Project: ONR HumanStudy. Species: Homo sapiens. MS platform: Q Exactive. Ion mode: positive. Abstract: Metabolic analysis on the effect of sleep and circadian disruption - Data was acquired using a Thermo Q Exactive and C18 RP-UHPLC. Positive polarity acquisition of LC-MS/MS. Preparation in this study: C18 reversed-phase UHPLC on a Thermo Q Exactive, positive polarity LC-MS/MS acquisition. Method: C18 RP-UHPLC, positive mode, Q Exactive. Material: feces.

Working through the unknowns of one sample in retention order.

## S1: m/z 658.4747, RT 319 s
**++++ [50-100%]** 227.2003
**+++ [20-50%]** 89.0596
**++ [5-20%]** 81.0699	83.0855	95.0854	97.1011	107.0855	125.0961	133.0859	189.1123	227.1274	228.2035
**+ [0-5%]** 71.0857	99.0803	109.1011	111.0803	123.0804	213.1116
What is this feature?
Tentatively CCCCCCCCCCCC(=O)OCCOCCOCCOCCOCCOCCOCCOCCOCCOCCO or a related isomer (C32H64O12, [M+NH4]+). This scan alone may not settle the call.
Peaks:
71.0857 = C5H11+
81.0699 = C6H9+
83.0855 = C6H11+
89.0596 = C4H9O2+
95.0854 = C7H11+
97.1011 = C7H13+
99.0803 = C6H11O+
107.0855 = C8H11+
109.1011 = C8H13+
111.0803 = C7H11O+
133.0859 = C6H13O3+
189.1123 = C9H17O4+
213.1116 = C11H17O4+
227.1274 = C12H19O4+
227.2003 = C14H27O2+
Ranked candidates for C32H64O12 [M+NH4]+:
CCCCCCCCCCCC(=O)OCCOCCOCCOCCOCCOCCOCCOCCOCCOCCO (0.59)
none of these (0.41)

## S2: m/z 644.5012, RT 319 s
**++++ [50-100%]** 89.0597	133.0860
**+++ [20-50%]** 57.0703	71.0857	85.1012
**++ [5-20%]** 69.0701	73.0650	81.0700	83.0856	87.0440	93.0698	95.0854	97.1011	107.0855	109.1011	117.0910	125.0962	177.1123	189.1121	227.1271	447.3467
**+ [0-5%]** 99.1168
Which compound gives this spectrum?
Tentative composition C32H70NO11+. This scan alone may not settle the call.
Peaks:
57.0703 = C4H9+
69.0701 = C5H9+
71.0857 = C5H11+
73.0650 = C4H9O+
81.0700 = C6H9+
83.0856 = C6H11+
85.1012 = C6H13+
87.0440 = C4H7O2+
89.0597 = C4H9O2+
93.0698 = C7H9+
95.0854 = C7H11+
97.1011 = C7H13+
99.1168 = C7H15+
107.0855 = C8H11+
109.1011 = C8H13+
117.0910 = C6H13O2+
133.0860 = C6H13O3+
177.1123 = C8H17O4+
189.1121 = C9H17O4+
227.1271 = C12H19O4+
Ranked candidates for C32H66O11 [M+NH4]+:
CCCCCCCCCCCCOCCOCCOCCOCCOCCOCCOCCOCCOCCOCCO (0.24)
CC(C)CC(C)CC(CC(C)C)OCCOCCOCCOCCOCCOCCOCCOCCOCCOCCO (0.04)
CCCCCCCCCCC(C)OCCOCCOCCOCCOCCOCCOCCOCCOCCOCCO (in silico) (0.03)
none of these (0.69)

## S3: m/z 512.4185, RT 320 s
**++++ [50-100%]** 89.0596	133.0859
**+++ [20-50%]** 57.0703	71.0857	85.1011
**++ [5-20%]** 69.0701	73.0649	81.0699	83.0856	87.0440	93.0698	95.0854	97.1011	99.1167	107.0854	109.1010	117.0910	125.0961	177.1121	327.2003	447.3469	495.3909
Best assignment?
Tentatively Dodecylheptaglycol, CCCCCCCCCCCCOCCOCCOCCOCCOCCOCCOCCO or a related isomer (C26H54O8, [M+NH4]+).
Peaks:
57.0703 = C4H9+
69.0701 = C5H9+
71.0857 = C5H11+
73.0649 = C4H9O+
81.0699 = C6H9+
83.0856 = C6H11+
85.1011 = C6H13+
87.0440 = C4H7O2+
89.0596 = C4H9O2+
93.0698 = C7H9+
95.0854 = C7H11+
97.1011 = C7H13+
99.1167 = C7H15+
107.0854 = C8H11+
109.1010 = C8H13+
117.0910 = C6H13O2+
133.0859 = C6H13O3+
177.1121 = C8H17O4+
327.2003 = C14H31O8+
495.3909 = C26H55O8+ (NH3 lost)
Ranked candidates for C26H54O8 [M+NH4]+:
Dodecylheptaglycol, CCCCCCCCCCCCOCCOCCOCCOCCOCCOCCOCCO (0.52)
none of these (0.48)

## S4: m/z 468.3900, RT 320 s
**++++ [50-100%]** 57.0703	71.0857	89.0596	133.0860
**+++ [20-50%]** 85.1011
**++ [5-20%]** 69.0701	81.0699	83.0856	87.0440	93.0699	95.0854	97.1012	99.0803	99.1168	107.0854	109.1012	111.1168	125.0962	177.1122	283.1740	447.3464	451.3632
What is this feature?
Tentatively Hexaethylene glycol monododecyl ether, CCCCCCCCCCCCOCCOCCOCCOCCOCCOCCO or a related isomer (C24H50O7, [M+NH4]+). Class: Organooxygen compounds.
Peaks:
57.0703 = C4H9+
69.0701 = C5H9+
71.0857 = C5H11+
81.0699 = C6H9+
83.0856 = C6H11+
85.1011 = C6H13+
87.0440 = C4H7O2+
93.0699 = C7H9+
95.0854 = C7H11+
97.1012 = C7H13+
99.0803 = C6H11O+
99.1168 = C7H15+
107.0854 = C8H11+
109.1012 = C8H13+
111.1168 = C8H15+
283.1740 = C12H27O7+
451.3632 = C24H51O7+ (NH3 lost)
Ranked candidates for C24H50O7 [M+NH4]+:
Hexaethylene glycol monododecyl ether, CCCCCCCCCCCCOCCOCCOCCOCCOCCOCCO (0.55)
none of these (0.45)

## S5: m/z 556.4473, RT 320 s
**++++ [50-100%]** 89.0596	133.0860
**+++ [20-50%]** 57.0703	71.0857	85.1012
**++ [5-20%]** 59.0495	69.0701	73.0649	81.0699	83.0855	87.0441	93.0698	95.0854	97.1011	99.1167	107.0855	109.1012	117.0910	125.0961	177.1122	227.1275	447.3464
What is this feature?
Likely Octaethylene glycol monododecyl ether, CCCCCCCCCCCCOCCOCCOCCOCCOCCOCCOCCOCCO or a close isomer (C28H58O9, [M+NH4]+).
Peaks:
57.0703 = C4H9+
59.0495 = C3H7O+
69.0701 = C5H9+
71.0857 = C5H11+
73.0649 = C4H9O+
81.0699 = C6H9+
83.0855 = C6H11+
85.1012 = C6H13+
87.0441 = C4H7O2+
89.0596 = C4H9O2+
93.0698 = C7H9+
95.0854 = C7H11+
97.1011 = C7H13+
99.1167 = C7H15+
107.0855 = C8H11+
109.1012 = C8H13+
117.0910 = C6H13O2+
133.0860 = C6H13O3+
177.1122 = C8H17O4+
227.1275 = C12H19O4+
Ranked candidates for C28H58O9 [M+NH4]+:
Octaethylene glycol monododecyl ether, CCCCCCCCCCCCOCCOCCOCCOCCOCCOCCOCCOCCO (0.72)
none of these (0.28)

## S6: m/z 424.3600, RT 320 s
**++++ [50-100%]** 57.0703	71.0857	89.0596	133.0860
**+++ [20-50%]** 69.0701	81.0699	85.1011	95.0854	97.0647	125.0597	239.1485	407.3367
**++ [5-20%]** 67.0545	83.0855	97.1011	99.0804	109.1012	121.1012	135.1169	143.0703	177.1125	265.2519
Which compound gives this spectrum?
Tentatively Laureth-5, CCCCCCCCCCCCOCCOCCOCCOCCOCCO or a related isomer (C22H46O6, [M+NH4]+).
Peaks:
57.0703 = C4H9+
67.0545 = C5H7+
69.0701 = C5H9+
71.0857 = C5H11+
81.0699 = C6H9+
83.0855 = C6H11+
85.1011 = C6H13+
95.0854 = C7H11+
97.0647 = C6H9O+
97.1011 = C7H13+
99.0804 = C6H11O+
109.1012 = C8H13+
125.0597 = C7H9O2+
135.1169 = C10H15+
143.0703 = C7H11O3+
239.1485 = C10H23O6+
407.3367 = C22H47O6+ (NH3 lost)
Ranked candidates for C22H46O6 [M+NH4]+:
Laureth-5, CCCCCCCCCCCCOCCOCCOCCOCCOCCO (0.53)
none of these (0.47)

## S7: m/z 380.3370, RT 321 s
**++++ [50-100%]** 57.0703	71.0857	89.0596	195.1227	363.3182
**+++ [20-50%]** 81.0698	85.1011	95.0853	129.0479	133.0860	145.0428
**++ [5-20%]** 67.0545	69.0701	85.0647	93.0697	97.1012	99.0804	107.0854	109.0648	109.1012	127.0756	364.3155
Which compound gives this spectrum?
Tentatively 3,6,9,12-Tetraoxatetracosan-1-ol, CCCCCCCCCCCCOCCOCCOCCOCCO or a related isomer (C20H42O5, [M+NH4]+).
Peaks:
57.0703 = C4H9+
67.0545 = C5H7+
69.0701 = C5H9+
71.0857 = C5H11+
81.0698 = C6H9+
85.0647 = C5H9O+
85.1011 = C6H13+
93.0697 = C7H9+
95.0853 = C7H11+
97.1012 = C7H13+
99.0804 = C6H11O+
107.0854 = C8H11+
109.0648 = C7H9O+
109.1012 = C8H13+
127.0756 = C7H11O2+
195.1227 = C8H19O5+
Ranked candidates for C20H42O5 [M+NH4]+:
3,6,9,12-Tetraoxatetracosan-1-ol, CCCCCCCCCCCCOCCOCCOCCOCCO (0.52)
none of these (0.48)

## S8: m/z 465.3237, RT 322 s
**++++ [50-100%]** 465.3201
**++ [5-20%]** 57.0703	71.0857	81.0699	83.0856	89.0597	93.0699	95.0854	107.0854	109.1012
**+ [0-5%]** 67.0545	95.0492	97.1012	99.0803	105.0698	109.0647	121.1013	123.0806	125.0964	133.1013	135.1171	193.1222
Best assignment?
Fragments with one fitting formula: 135.1171 C10H15+, 133.1013 C10H13+, 97.1012 C7H13+, 89.0597 C4H9O2+, 83.0856 C6H11+, 71.0857 C5H11+, 67.0545 C5H7+, 57.0703 C4H9+. Candidate ion formulas, none certain: C27H45O6+ 0.14.

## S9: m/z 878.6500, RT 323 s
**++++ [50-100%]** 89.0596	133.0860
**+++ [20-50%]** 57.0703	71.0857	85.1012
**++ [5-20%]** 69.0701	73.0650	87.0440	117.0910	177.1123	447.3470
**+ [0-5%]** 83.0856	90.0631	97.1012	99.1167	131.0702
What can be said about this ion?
Tentatively CCCCCCCCCCCCCOCCOCCOCCOCCOCCOCCOCCOCCOCCOCCOCCOCCOCCOCCOCCO or a related isomer (C43H88O16, [M+NH4]+).
Peaks:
57.0703 = C4H9+
69.0701 = C5H9+
71.0857 = C5H11+
73.0650 = C4H9O+
83.0856 = C6H11+
85.1012 = C6H13+
87.0440 = C4H7O2+
89.0596 = C4H9O2+
97.1012 = C7H13+
99.1167 = C7H15+
117.0910 = C6H13O2+
131.0702 = C6H11O3+
133.0860 = C6H13O3+
177.1123 = C8H17O4+
447.3470 = C28H47O4+
Ranked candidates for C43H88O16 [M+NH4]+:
CCCCCCCCCCCCCOCCOCCOCCOCCOCCOCCOCCOCCOCCOCCOCCOCCOCCOCCOCCO (0.28)
CC(C)CCCCCCCCCCOCCOCCOCCOCCOCCOCCOCCOCCOCCOCCOCCOCCOCCOCCOCCO (0.07)
none of these (0.65)

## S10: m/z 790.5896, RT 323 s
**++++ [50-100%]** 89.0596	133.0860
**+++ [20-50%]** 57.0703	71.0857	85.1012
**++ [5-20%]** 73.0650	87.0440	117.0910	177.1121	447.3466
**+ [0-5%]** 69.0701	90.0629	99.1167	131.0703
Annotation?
Likely formula C39H80O14 ([M+NH4]+, ion C39H84NO14+).
Peaks:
57.0703 = C4H9+
69.0701 = C5H9+
71.0857 = C5H11+
73.0650 = C4H9O+
85.1012 = C6H13+
87.0440 = C4H7O2+
89.0596 = C4H9O2+
99.1167 = C7H15+
117.0910 = C6H13O2+
131.0703 = C6H11O3+
133.0860 = C6H13O3+
177.1121 = C8H17O4+
Ranked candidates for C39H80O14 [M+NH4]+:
CCCCCCCCCCCCCOCCOCCOCCOCCOCCOCCOCCOCCOCCOCCOCCOCCOCCO (0.26)
CC(C)CCCCCCCCCCOCCOCCOCCOCCOCCOCCOCCOCCOCCOCCOCCOCCOCCO (0.05)
none of these (0.69)

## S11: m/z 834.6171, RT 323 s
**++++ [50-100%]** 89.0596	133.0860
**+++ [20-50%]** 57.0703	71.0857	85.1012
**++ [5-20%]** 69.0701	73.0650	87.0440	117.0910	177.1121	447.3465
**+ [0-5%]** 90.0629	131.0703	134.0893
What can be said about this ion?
Likely formula C41H84O15 ([M+NH4]+, ion C41H88NO15+).
Peaks:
57.0703 = C4H9+
69.0701 = C5H9+
71.0857 = C5H11+
73.0650 = C4H9O+
85.1012 = C6H13+
87.0440 = C4H7O2+
89.0596 = C4H9O2+
117.0910 = C6H13O2+
131.0703 = C6H11O3+
133.0860 = C6H13O3+
177.1121 = C8H17O4+
447.3465 = C28H47O4+
Ranked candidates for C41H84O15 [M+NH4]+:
CCCCCCCCCCCCCOCCOCCOCCOCCOCCOCCOCCOCCOCCOCCOCCOCCOCCOCCO (0.28)
CC(C)CCCCCCCCCCOCCOCCOCCOCCOCCOCCOCCOCCOCCOCCOCCOCCOCCOCCO (0.06)
none of these (0.66)

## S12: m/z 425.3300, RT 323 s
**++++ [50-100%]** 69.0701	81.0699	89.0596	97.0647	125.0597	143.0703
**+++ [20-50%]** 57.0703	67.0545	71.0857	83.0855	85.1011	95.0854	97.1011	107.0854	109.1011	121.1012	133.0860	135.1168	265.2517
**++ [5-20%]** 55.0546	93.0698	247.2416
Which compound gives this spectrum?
Fragments with one fitting formula: 97.1011 C7H13+, 89.0596 C4H9O2+, 85.1011 C6H13+, 83.0855 C6H11+, 71.0857 C5H11+, 69.0701 C5H9+, 67.0545 C5H7+, 57.0703 C4H9+, 55.0546 C4H7+. Candidate ion formulas, none certain: C25H45O5+ 0.16.

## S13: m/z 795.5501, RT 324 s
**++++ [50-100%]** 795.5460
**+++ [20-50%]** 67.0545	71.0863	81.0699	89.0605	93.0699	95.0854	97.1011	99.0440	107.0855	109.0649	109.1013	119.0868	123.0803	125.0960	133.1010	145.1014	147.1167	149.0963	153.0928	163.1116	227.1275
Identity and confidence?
Tentative composition C39H80NaO14+. Another ion of the same compound would help confirm this.
Peaks:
67.0545 = C5H7+
71.0863 = C5H11+
81.0699 = C6H9+
89.0605 = C4H9O2+
93.0699 = C7H9+
95.0854 = C7H11+
97.1011 = C7H13+
99.0440 = C5H7O2+
107.0855 = C8H11+
109.0649 = C7H9O+
109.1013 = C8H13+
119.0868 = C9H11+
133.1010 = C10H13+
145.1014 = C11H13+
147.1167 = C11H15+
149.0963 = C10H13O+
163.1116 = C11H15O+
795.5460 = precursor

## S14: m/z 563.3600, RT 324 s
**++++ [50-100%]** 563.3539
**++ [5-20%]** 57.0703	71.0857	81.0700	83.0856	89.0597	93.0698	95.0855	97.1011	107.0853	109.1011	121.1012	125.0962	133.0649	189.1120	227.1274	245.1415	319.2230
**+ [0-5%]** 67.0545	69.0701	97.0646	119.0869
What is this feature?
Likely formula C30H52O8 ([M+Na]+, ion C30H52NaO8+). Another ion of the same compound would help confirm this.
Peaks:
57.0703 = C4H9+
67.0545 = C5H7+
69.0701 = C5H9+
71.0857 = C5H11+
81.0700 = C6H9+
83.0856 = C6H11+
93.0698 = C7H9+
95.0855 = C7H11+
97.0646 = C6H9O+
97.1011 = C7H13+
107.0853 = C8H11+
109.1011 = C8H13+
119.0869 = C9H11+
133.0649 = C9H9O+
189.1120 = C9H17O4+
319.2230 = C18H32NaO3+
563.3539 = precursor

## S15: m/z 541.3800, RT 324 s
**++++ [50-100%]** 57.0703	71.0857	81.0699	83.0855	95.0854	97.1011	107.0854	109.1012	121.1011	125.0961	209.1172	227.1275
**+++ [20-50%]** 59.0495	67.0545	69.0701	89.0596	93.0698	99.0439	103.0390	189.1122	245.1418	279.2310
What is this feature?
Fragments with one fitting formula: 103.0390 C4H7O3+, 97.1011 C7H13+, 89.0596 C4H9O2+, 83.0855 C6H11+, 71.0857 C5H11+, 69.0701 C5H9+, 67.0545 C5H7+, 59.0495 C3H7O+, 57.0703 C4H9+.

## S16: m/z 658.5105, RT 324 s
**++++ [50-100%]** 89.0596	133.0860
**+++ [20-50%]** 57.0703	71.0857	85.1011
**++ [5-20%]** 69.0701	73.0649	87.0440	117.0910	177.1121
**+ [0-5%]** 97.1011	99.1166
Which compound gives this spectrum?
Tentatively C13-Alcohol-10-ethoxylate, CCCCCCCCCCCCCOCCOCCOCCOCCOCCOCCOCCOCCOCCOCCO or a related isomer (C33H68O11, [M+NH4]+).
Peaks:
57.0703 = C4H9+
69.0701 = C5H9+
71.0857 = C5H11+
73.0649 = C4H9O+
85.1011 = C6H13+
87.0440 = C4H7O2+
89.0596 = C4H9O2+
97.1011 = C7H13+
99.1166 = C7H15+
117.0910 = C6H13O2+
133.0860 = C6H13O3+
177.1121 = C8H17O4+
Ranked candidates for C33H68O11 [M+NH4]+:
C13-Alcohol-10-ethoxylate, CCCCCCCCCCCCCOCCOCCOCCOCCOCCOCCOCCOCCOCCOCCO (0.38)
CC(C)CCCCCCCCCCOCCOCCOCCOCCOCCOCCOCCOCCOCCOCCO (0.04)
none of these (0.58)

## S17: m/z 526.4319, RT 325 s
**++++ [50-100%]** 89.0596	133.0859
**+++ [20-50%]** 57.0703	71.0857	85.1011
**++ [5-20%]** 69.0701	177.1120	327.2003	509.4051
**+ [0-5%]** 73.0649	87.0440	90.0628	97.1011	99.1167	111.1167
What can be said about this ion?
Tentatively CCCCCCCCCCCCCOCCOCCOCCOCCOCCOCCOCCO or a related isomer (C27H56O8, [M+NH4]+).
Peaks:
57.0703 = C4H9+
69.0701 = C5H9+
71.0857 = C5H11+
73.0649 = C4H9O+
85.1011 = C6H13+
87.0440 = C4H7O2+
97.1011 = C7H13+
99.1167 = C7H15+
111.1167 = C8H15+
327.2003 = C14H31O8+
509.4051 = C27H57O8+ (NH3 lost)
Ranked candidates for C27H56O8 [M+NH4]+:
CCCCCCCCCCCCCOCCOCCOCCOCCOCCOCCOCCO (0.68)
CC(C)CCCCCCCCCCOCCOCCOCCOCCOCCOCCOCCO (0.04)
none of these (0.28)

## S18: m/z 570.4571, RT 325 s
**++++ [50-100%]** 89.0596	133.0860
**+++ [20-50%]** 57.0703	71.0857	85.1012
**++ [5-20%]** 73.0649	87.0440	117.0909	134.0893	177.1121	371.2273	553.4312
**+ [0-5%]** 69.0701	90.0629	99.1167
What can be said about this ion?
Tentatively CCCCCCCCCCCCCOCCOCCOCCOCCOCCOCCOCCOCCO or a related isomer (C29H60O9, [M+NH4]+).
Peaks:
57.0703 = C4H9+
69.0701 = C5H9+
71.0857 = C5H11+
73.0649 = C4H9O+
85.1012 = C6H13+
87.0440 = C4H7O2+
89.0596 = C4H9O2+
99.1167 = C7H15+
117.0909 = C6H13O2+
133.0860 = C6H13O3+
177.1121 = C8H17O4+
371.2273 = C16H35O9+
553.4312 = C29H61O9+ (NH3 lost)
Ranked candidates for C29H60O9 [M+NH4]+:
CCCCCCCCCCCCCOCCOCCOCCOCCOCCOCCOCCOCCO (0.41)
CC(C)CCCCCCCCCCOCCOCCOCCOCCOCCOCCOCCOCCO (0.10)
none of these (0.49)

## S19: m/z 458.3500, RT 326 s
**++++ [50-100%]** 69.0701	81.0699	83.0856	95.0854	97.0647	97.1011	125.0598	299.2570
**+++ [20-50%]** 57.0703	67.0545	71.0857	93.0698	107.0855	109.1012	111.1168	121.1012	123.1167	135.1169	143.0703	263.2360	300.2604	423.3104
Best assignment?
Likely formula C25H44O6 ([M+NH4]+, ion C25H48NO6+). This scan alone may not settle the call.
Peaks:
57.0703 = C4H9+
67.0545 = C5H7+
69.0701 = C5H9+
71.0857 = C5H11+
81.0699 = C6H9+
83.0856 = C6H11+
93.0698 = C7H9+
95.0854 = C7H11+
97.0647 = C6H9O+
97.1011 = C7H13+
107.0855 = C8H11+
109.1012 = C8H13+
111.1168 = C8H15+
123.1167 = C9H15+
125.0598 = C7H9O2+
135.1169 = C10H15+
143.0703 = C7H11O3+
263.2360 = C18H31O+
299.2570 = C18H35O3+
423.3104 = C25H43O5+ (H2O + NH3 lost)

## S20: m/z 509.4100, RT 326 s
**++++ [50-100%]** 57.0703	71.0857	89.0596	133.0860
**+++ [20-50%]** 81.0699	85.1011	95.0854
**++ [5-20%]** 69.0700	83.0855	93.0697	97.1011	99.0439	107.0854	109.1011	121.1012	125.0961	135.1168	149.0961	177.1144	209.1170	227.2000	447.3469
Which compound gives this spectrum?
Tentative composition C27H57O8+. Another ion of the same compound would help confirm this.
Peaks:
57.0703 = C4H9+
69.0700 = C5H9+
71.0857 = C5H11+
81.0699 = C6H9+
83.0855 = C6H11+
85.1011 = C6H13+
93.0697 = C7H9+
95.0854 = C7H11+
97.1011 = C7H13+
99.0439 = C5H7O2+
107.0854 = C8H11+
109.1011 = C8H13+
135.1168 = C10H15+
149.0961 = C10H13O+
209.1170 = C12H17O3+
227.2000 = C14H27O2+

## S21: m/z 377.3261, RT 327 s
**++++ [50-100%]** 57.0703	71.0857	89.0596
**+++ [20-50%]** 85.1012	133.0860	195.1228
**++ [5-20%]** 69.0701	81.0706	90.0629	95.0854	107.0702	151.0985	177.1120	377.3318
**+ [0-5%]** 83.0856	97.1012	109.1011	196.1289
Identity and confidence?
Tentatively 2-[2-[2-(2-tridecoxyethoxy)ethoxy]ethoxy]ethanol, CCCCCCCCCCCCCOCCOCCOCCOCCO or a related isomer (C21H44O5, [M+H]+). Class: Organooxygen compounds.
Peaks:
57.0703 = C4H9+
69.0701 = C5H9+
71.0857 = C5H11+
81.0706 = C6H9+
83.0856 = C6H11+
85.1012 = C6H13+
95.0854 = C7H11+
97.1012 = C7H13+
107.0702 = C4H11O3+
109.1011 = C8H13+
195.1228 = C8H19O5+
Ranked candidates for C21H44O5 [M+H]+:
2-[2-[2-(2-tridecoxyethoxy)ethoxy]ethoxy]ethanol, CCCCCCCCCCCCCOCCOCCOCCOCCO (0.57)
none of these (0.43)

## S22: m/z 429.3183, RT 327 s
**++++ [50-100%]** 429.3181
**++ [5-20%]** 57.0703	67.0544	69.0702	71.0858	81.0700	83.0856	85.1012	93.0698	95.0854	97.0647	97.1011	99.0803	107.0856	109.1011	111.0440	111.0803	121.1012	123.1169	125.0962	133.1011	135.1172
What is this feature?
Tentatively Laureth-5, CCCCCCCCCCCCOCCOCCOCCOCCOCCO or a related isomer (C22H46O6, [M+Na]+). Another ion of the same compound would help confirm this.
Peaks:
57.0703 = C4H9+
67.0544 = C5H7+
69.0702 = C5H9+
71.0858 = C5H11+
81.0700 = C6H9+
83.0856 = C6H11+
85.1012 = C6H13+
93.0698 = C7H9+
95.0854 = C7H11+
97.0647 = C6H9O+
97.1011 = C7H13+
99.0803 = C6H11O+
107.0856 = C8H11+
109.1011 = C8H13+
111.0440 = C6H7O2+
111.0803 = C7H11O+
123.1169 = C9H15+
133.1011 = C10H13+
135.1172 = C10H15+
429.3181 = precursor
